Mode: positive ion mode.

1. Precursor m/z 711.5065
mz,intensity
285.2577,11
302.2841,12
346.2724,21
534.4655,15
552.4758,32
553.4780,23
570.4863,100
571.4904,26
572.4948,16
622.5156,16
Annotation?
A weak lead: PE-Cer 37:5;O3, C39H71N2O7P, [M+H]+. RT 1138 s.
Annotated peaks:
- 570.4863 C37H64NO3+
- 346.2724 C22H36NO2+
- 302.2841 C21H36N+
- 285.2577 C21H33+

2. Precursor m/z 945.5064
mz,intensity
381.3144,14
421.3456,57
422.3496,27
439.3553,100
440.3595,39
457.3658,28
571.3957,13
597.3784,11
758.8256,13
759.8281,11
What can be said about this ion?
[M+H]+ of C47H76O19; a weak lead is CC1(C)CC2C3=CCC4C5(C)CCC(OC6OC(C(=O)O)C(O)C(O)C6OC6OC(CO)C(O)C(O)C6O)C(C)(CO)C5CCC4(C)C3(C)CCC2(C)C(O)C1OC1OCC(O)C(O)C1O or something close to it. RT 368 s.
Candidates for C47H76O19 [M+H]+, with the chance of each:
- Kudzusaponin SA2, CC1(C)CC2C3=CCC4C5(C)CCC(OC6OC(C(=O)O)C(O)C(O)C6OC6OC(CO)C(O)C(O)C6O)C(C)(CO)C5CCC4(C)C3(C)CCC2(C)C(OC2OCC(O)C(O)C2O)C1O, p=0.20
- CC1(C)CC2C3=CCC4C5(C)CCC(OC6OC(C(=O)O)C(O)C(O)C6OC6OC(CO)C(O)C(O)C6O)C(C)(CO)C5CCC4(C)C3(C)CCC2(C)C(O)C1OC1OCC(O)C(O)C1O, p=0.03
- something else, p=0.77
Annotated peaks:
- 597.3784 C36H53O7+
- 571.3957 C35H55O6+
- 457.3658 C30H49O3+
- 439.3553 C30H47O2+
- 421.3456 C30H45O+
- 381.3144 C27H41O+

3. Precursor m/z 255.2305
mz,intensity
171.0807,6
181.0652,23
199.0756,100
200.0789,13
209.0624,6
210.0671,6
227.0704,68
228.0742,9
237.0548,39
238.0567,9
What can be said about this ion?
Ion formula probably C16H31O2+. The call may need more than this one scan. RT 337 s.

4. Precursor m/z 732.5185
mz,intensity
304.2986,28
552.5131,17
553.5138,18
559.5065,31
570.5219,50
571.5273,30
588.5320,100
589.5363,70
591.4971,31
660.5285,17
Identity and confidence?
Tentative formulas, best first: C39H75NO9P+ (score 0.08, explains 93%). RT 989 s.

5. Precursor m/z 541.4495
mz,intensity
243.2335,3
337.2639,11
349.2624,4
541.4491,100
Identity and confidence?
C38H57N2+; most likely C38H56N2 as [M+H]+. No structure assigned. RT 947 s.
Candidates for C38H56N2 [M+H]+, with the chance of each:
- Sandacrabin A, CC(C)=CCCC(C)=CCCC(C)=CCn1c(C=C(C)CCC=C(C)CCC=C(C)C)nc2cc(C)c(C)cc21, p=0.48
- 2,3,5,6-tetrakis(octa-2,7-dienyl)benzene-1,4-diamine, C=CCCCC=CCc1c(N)c(CC=CCCCC=C)c(CC=CCCCC=C)c(N)c1CC=CCCCC=C, p=0.05
- something else, p=0.47
Annotated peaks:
- 541.4491 C38H57N2+ precursor
- 349.2624 C24H33N2+
- 337.2639 C23H33N2+

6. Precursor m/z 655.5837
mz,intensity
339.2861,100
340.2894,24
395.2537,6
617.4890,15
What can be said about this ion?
Ion formula probably C38H80NaO6+. A better scan would help confirm this. RT 1004 s.
Annotated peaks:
- 339.2861 C19H40NaO3+

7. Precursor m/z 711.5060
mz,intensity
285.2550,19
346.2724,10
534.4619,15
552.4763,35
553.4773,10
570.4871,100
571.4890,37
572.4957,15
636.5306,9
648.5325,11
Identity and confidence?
A weak lead: PE-Cer 37:5;O3, C39H71N2O7P, [M+H]+. RT 1139 s.
Annotated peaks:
- 570.4871 C37H64NO3+
- 534.4619 C30H65NO4P+
- 346.2724 C22H36NO2+
- 285.2550 C16H33N2O2+

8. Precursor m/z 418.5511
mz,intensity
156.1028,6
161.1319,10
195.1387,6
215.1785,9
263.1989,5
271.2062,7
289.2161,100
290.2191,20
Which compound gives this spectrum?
Fragments with one fitting formula: 161.1319 C12H17+, 156.1028 C8H14NO2+. RT 763 s.

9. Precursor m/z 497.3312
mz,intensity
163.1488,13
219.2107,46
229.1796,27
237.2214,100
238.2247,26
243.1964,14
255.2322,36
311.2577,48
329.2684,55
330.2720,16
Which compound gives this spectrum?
Ion formula probably C24H49O10+. RT 384 s.
Annotated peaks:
- 329.2684 C19H37O4+
- 255.2322 C16H31O2+
- 243.1964 C14H27O3+
- 237.2214 C16H29O+
- 229.1796 C13H25O3+
- 219.2107 C16H27+
- 163.1488 C12H19+

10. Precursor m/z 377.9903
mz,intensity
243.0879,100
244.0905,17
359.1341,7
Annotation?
No confident match or formula. RT 197 s.

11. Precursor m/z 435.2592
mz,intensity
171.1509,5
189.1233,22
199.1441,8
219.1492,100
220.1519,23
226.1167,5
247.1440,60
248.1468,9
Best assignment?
Tentative formulas, best first: C22H35N4O5+ (score 0.09, explains 88%). RT 231 s.

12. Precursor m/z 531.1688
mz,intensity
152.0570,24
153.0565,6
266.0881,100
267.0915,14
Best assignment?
Ion formula probably C28H27N4O5S+. RT 63 s.
Annotated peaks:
- 152.0570 C7H8N2O2+•

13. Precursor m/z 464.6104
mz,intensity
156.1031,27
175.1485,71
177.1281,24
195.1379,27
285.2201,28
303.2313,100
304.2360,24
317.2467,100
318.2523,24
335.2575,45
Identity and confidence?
Unknown. RT 778 s.

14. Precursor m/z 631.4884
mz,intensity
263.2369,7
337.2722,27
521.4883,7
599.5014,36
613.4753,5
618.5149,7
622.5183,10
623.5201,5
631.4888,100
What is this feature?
Tentative formulas, best first: C37H68NaO6+ (score 0.57, explains 70%). Top candidate: [M+Na]+ of C37H68O6. Assuming C37H68NaO6+: peaks explained: 613.4753 C37H66NaO5+, 263.2369 C18H31O+. RT 1151 s.

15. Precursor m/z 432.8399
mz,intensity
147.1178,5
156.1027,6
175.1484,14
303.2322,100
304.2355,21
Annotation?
Fragments with one fitting formula: 156.1027 C8H14NO2+, 147.1178 C11H15+. RT 792 s.

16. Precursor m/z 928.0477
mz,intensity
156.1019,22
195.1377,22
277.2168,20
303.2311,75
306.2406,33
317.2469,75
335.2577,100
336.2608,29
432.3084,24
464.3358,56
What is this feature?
No annotation. RT 777 s.

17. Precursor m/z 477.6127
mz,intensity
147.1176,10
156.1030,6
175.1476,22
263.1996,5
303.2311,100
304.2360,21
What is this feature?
Fragments with one fitting formula: 156.1030 C8H14NO2+, 147.1176 C11H15+. RT 790 s.

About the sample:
Source: Sorangium cellulosum
Instrument: maXis 4G
Extract: culture extract
Medium: A medium
Method: SPL-MS2
Strain: So ce38
Data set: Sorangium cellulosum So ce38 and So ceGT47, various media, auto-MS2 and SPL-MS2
